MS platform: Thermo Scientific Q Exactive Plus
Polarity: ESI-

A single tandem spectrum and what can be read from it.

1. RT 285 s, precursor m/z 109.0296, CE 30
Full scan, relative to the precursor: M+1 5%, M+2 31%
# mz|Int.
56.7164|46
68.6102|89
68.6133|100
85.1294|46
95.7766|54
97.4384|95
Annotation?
Composition C6H5O2-; not identified further. May be an in-source fragment. Much of the strong signal is not assigned to this ion.
